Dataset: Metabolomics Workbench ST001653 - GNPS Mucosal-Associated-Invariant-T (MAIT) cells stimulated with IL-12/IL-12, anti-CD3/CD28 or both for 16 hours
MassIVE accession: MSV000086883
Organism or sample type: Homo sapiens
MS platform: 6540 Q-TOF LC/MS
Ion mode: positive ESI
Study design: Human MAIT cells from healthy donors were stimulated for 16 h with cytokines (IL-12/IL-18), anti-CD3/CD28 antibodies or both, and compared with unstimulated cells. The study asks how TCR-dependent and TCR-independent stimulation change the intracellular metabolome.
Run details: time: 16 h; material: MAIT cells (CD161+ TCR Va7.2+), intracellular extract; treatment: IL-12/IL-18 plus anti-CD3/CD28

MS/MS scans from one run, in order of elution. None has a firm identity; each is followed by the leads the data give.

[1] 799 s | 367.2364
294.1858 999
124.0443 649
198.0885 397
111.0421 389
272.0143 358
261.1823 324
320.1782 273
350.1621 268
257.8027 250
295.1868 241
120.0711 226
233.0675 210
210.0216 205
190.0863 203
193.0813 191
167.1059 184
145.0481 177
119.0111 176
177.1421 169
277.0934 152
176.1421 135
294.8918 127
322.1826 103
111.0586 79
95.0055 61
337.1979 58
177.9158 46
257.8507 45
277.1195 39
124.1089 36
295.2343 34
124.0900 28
Tentatively 2-Benzyl-2-dimethylamino-1-(4-morpholinophenyl)-1-butanone, CCC(Cc1ccccc1)(C(=O)c1ccc(N2CCOCC2)cc1)N(C)C or a related isomer (C23H30N2O2, [M+H]+). Much of the strong signal is not assigned to this ion.

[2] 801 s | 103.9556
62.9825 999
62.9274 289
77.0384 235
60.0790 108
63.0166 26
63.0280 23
Reads as inorganic or metal-containing ion. Confidence 0.80.

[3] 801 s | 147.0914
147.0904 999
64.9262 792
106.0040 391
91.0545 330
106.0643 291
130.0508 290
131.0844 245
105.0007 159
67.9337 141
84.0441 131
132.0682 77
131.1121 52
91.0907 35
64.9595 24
Best ion formula, uncertain: C9H11N2+. A better scan would help confirm this. Much of the strong signal is not assigned to this ion.

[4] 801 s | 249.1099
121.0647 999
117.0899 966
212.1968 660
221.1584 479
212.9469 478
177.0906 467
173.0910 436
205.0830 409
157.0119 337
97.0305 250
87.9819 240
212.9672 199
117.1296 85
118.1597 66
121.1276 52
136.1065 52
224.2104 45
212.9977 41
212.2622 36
Best ion formula, uncertain: C12H18NaO4+. A better scan would help confirm this. Much of the strong signal is not assigned to this ion.

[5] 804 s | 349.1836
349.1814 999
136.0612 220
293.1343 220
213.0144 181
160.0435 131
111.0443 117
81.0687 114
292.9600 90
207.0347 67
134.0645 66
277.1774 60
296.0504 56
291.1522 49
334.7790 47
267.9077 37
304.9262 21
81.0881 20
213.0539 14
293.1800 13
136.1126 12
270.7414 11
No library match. Formula: undetermined. Low-mass fragments fit 136.1126 C9H14N+, 111.0443 C6H7O2+.

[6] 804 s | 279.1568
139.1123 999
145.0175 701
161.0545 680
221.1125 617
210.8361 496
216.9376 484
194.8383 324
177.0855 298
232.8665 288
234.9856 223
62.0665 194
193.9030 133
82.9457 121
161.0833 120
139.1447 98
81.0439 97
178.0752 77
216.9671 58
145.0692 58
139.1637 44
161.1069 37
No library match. Formula: undetermined. Low-mass fragments fit 139.1123 C9H15O+, 81.0439 C4H5N2+.

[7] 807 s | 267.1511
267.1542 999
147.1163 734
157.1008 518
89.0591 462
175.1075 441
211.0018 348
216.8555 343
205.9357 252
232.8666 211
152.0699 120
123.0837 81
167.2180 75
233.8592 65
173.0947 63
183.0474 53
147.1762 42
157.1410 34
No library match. Formula: undetermined. Low-mass fragments fit 147.1163 C11H15+.

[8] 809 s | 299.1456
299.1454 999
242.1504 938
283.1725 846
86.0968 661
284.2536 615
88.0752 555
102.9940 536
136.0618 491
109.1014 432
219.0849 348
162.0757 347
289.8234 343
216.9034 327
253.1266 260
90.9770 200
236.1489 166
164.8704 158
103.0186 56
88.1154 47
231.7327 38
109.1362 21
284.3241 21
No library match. Formula: undetermined. Low-mass fragments fit 109.1014 C8H13+, 88.0752 C4H10NO+, 86.0968 C5H12N+.
